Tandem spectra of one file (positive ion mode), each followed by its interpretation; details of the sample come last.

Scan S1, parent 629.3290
260.113:100[C11H18NO6+] 203.055:24[C8H11O6+] 123.117:24[C9H15+] 629.329:11[precursor] 102.091:9[C5H12NO+] 81.070:8[C6H9+] 261.116:7 202.107:4[C9H16NO4+]
Annotation: Tentative composition C30H49N2O12+. Confidence 0.70. RT 3.2 min.

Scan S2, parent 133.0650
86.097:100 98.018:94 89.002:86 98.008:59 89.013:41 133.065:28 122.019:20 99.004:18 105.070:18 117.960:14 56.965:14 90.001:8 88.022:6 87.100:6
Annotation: Precursor loses CO to 105.070. By mass alone: 105.070 C8H9+, 86.097 C5H12N+. RT 3.3 min.

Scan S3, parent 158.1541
158.154:100[precursor] 102.091:39[C5H12NO+ loss of C4H8] 57.070:11[C4H9+] 55.935:7 128.951:7 146.961:5 125.003:4 135.945:4 153.956:3 106.992:2 97.008:2
Annotation: Likely formula C9H19NO ([M+H]+, ion C9H20NO+). Confidence 0.89. RT 3.3 min.
Chance of each structure for C9H19NO [M+H]+: 0.06 3-methyl-N-(2-methylpropyl)butanamide, CC(C)CNC(=O)CC(C)C; 0.06 N-(2-methylpropyl)pentanamide, CCCCC(=O)NCC(C)C; 0.05 N,N-dibutylformamide, CCCCN(C=O)CCCC; 0.83 not listed

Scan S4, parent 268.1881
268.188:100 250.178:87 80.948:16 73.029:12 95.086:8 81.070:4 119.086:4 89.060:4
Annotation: Precursor loses H2O to 250.178. By mass alone: 73.029 C3H5O2+. Ranked ion formulas (unconfirmed): C13H27NNaO3+, score 0.33. RT 3.3 min.

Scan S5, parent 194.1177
194.118:100[precursor] 135.044:52[C8H7O2+ loss of C3H9N] 58.066:16[C3H8N+] 89.060:3 175.149:2 107.049:2[C7H7O+ loss of C4H9NO] 136.048:2
Annotation: Likely formula C11H16NO2 ([M]+, ion C11H16NO2+). Confidence 0.87. RT 3.3 min.
Chance of each structure for C11H16NO2 [M]+: 0.57 (4-carboxyphenyl)methyl-trimethylazanium, C[N+](C)(C)Cc1ccc(C(=O)O)cc1; 0.06 (3-carboxyphenyl)methyl-trimethylazanium, C[N+](C)(C)Cc1cccc(C(=O)O)c1; 0.37 not listed

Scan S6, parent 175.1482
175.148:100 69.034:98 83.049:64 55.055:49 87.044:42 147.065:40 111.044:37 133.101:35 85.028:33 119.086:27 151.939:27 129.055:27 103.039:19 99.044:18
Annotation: Tentative composition C13H19+. Possibly formed in the source. Some main peaks are unassigned, so the spectrum may be mixed. RT 3.3 min.

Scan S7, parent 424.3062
102.091:100[C5H12NO+] 424.306:27[precursor] 123.117:23[C9H15+] 81.070:9[C6H9+] 302.196:5[C15H28NO5+] 62.060:5[C2H8NO+]
Annotation: Likely formula C24H41NO5 ([M+H]+, ion C24H42NO5+). Confidence 0.89. RT 3.3 min.

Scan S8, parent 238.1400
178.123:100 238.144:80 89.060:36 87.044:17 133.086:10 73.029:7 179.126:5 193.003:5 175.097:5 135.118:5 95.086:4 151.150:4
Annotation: By mass alone: 89.060 C4H9O2+, 87.044 C4H7O2+, 73.029 C3H5O2+. RT 3.3 min.

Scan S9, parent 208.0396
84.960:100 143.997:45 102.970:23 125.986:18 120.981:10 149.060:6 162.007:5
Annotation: Likely calcium adduct ion: CaC7H10N3O2+. Confidence 0.80. RT 3.3 min.

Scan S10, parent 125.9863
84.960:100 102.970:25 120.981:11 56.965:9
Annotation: Likely calcium adduct ion: CaC3H4NO2+. Confidence 0.65. RT 3.3 min.

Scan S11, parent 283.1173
119.049:100[C8H7O+] 89.060:13[C4H9O2+] 133.065:12[C9H9O+] 133.086:6[C6H13O3+] 81.034:5[C5H5O+] 69.034:5[C4H5O+] 129.055:4[C6H9O3+]
Annotation: Tentative composition C14H19O6+. Confidence 0.69. RT 3.4 min.

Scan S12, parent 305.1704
123.117:100[C9H15+] 84.045:49 83.049:38[C5H7O+] 133.065:25[C9H9O+] 125.096:23[C8H13O+] 122.109:20 86.060:19 56.050:19 107.085:18[C8H11+] 55.055:16[C4H7+] 91.054:15[C7H7+] 212.238:7 170.118:7 81.070:7[C6H9+]
Annotation: Tentative composition C16H26NaO4+. This scan alone may not settle the call. Confidence 0.70. RT 3.4 min.

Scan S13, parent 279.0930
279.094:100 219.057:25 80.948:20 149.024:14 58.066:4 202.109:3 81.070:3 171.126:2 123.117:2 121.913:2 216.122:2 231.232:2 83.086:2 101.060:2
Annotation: Composition C18H16OP+; not identified further. RT 3.4 min.

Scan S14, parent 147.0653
123.965:100 69.034:75[C4H5O+ loss of C2H6O3] 147.065:66[precursor] 124.015:62 85.029:34[C4H5O2+ loss of C2H6O2] 103.039:29[C4H7O3+ loss of C2H4O] 83.049:28[C5H7O+ loss of CH2O2 + H2O] 64.928:19 71.049:19[C4H7O+ loss of C2H4O3] 111.044:15[C6H7O2+ loss of 2 H2O] 55.055:9[C4H7+ loss of C2H4O4] 142.026:8 61.029:8[C2H5O2+ loss of C4H6O2] 87.044:7[C4H7O2+ loss of C2H4O2]
Annotation: Composition C6H11O4+; not identified further. Possibly formed in the source. Confidence 1.00. RT 3.4 min.

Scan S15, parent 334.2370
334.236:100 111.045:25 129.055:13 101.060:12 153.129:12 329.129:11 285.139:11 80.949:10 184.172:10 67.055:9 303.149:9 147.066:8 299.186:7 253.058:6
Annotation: Tentative composition C20H32NO3+. RT 3.4 min.

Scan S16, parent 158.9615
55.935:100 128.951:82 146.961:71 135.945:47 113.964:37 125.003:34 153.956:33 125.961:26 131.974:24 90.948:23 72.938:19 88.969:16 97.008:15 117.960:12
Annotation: Reads as inorganic or metal-containing ion. Confidence 0.80. RT 3.4 min.

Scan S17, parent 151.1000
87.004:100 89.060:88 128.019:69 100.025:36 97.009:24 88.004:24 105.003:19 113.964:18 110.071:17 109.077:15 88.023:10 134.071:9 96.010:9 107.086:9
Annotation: By mass alone: 109.077 C6H9N2+, 107.086 C8H11+. RT 3.4 min.

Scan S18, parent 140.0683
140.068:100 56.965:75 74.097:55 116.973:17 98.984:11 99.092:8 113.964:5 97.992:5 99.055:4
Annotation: By mass alone: 99.055 C4H7N2O+. RT 3.4 min.

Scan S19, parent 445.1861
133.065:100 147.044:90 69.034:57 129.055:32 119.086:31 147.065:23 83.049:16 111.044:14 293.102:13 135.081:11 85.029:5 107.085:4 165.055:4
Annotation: Ranked ion formulas (unconfirmed): C24H29O8+, score 0.63. If C24H29O8+: fragment formulas: 293.102 C15H17O6+, 165.055 C9H9O3+, 147.065 C6H11O4+, 147.044 C9H7O2+, 135.081 C9H11O+, 133.065 C9H9O+, 129.055 C6H9O3+, 119.086 C9H11+, 111.044 C6H7O2+, 107.085 C8H11+, 85.029 C4H5O2+, 83.049 C5H7O+, 69.034 C4H5O+. RT 3.4 min.

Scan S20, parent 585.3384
216.123:100[C10H18NO4+] 123.117:31[C9H15+] 159.065:20[C7H11O4+] 202.108:16[C9H16NO4+] 102.091:15[C5H12NO+] 371.218:14[C18H31N2O6+] 585.336:14[precursor] 81.070:12[C6H9+] 115.039:8[C5H7O3+] 84.081:7[C5H10N+] 217.127:6 324.218:5[C18H30NO4+] 99.044:4[C5H7O2+]
Annotation: Tentative composition C29H49N2O10+. Confidence 0.58. RT 3.5 min.

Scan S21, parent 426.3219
102.091:100[C5H12NO+] 426.323:25[precursor] 123.117:23[C9H15+] 81.070:7[C6H9+] 302.196:4[C15H28NO5+]
Annotation: Likely formula C24H43NO5 ([M+H]+, ion C24H44NO5+). Confidence 0.77. RT 3.5 min.

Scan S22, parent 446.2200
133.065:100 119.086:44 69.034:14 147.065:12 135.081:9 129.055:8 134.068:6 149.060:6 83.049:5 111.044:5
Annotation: By mass alone: 119.086 C9H11+, 69.034 C4H5O+. Ranked ion formulas (unconfirmed): C21H36NO7S+, score 0.34; C24H32NO7+, score 0.08. RT 3.5 min.

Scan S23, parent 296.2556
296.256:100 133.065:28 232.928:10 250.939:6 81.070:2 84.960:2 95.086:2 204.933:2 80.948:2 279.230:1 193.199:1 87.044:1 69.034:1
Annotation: Composition C16H35NNaO2+; not identified further. This ion alone may not settle the call. RT 3.5 min.

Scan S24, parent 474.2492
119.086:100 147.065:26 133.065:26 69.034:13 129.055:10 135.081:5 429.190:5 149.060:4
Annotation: By mass alone: 135.081 C9H11O+, 119.086 C9H11+, 69.034 C4H5O+. Ranked ion formulas (unconfirmed): C26H36NO7+, score 0.48; C19H41NO10P+, score 0.10. RT 3.5 min.

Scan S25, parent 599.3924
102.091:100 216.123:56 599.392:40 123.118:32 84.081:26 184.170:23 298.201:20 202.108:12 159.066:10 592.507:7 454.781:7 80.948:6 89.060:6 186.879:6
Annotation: By mass alone: 123.118 C9H15+, 89.060 C4H9O2+, 84.081 C5H10N+. RT 3.5 min.

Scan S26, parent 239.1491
89.060:100[C4H9O2+] 133.086:44[C6H13O3+] 124.113:36 205.123:27 123.117:22[C9H15+] 220.147:21 73.029:10[C3H5O2+] 58.066:10 57.070:8[C4H9+] 136.053:8 191.141:7 221.151:6 195.124:6[C8H19O5+ loss of C2H4O] 81.070:6[C6H9+]
Annotation: [M+H]+ of C10H22O6, probably pentaethylene glycol, OCCOCCOCCOCCOCCO. Confidence 0.81. RT 3.5 min.
Chance of each structure for C10H22O6 [M+H]+: 0.81 pentaethylene glycol, OCCOCCOCCOCCOCCO; 0.19 not listed

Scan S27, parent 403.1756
105.070:100[C8H9+] 121.065:44[C8H9O+] 69.034:12[C4H5O+] 119.049:8[C8H7O+] 129.055:7[C6H9O3+] 93.070:6[C7H9+] 147.065:6[C6H11O4+]
Annotation: Likely formula C22H26O7 ([M+H]+, ion C22H27O7+). Confidence 0.81. RT 3.5 min.
Chance of each structure for C22H26O7 [M+H]+: 0.15 Cc1ccc(C2OC3COC(c4ccc(CO)cc4)OC3C(C(O)CO)O2)cc1 (in silico); 0.85 not listed

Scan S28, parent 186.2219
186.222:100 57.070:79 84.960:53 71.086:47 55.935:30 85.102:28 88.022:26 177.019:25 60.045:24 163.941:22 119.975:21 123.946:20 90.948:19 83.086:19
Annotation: Composition C12H28N+; not identified further. RT 3.5 min.

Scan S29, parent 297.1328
133.065:100[C9H9O+] 232.928:16 250.939:11 81.070:5[C6H9+] 107.086:4[C8H11+] 87.044:4[C4H7O2+] 69.034:4[C4H5O+] 67.055:4[C5H7+]
Annotation: Likely formula C15H20O6 ([M+H]+, ion C15H21O6+). Confidence 0.84. RT 3.6 min.

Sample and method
Source given for the study: environmental samples
Instrument: Q Exactive
Preparation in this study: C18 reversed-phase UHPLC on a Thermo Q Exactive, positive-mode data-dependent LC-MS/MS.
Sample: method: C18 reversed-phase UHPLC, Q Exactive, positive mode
Study: EMP 500 Metabolomics
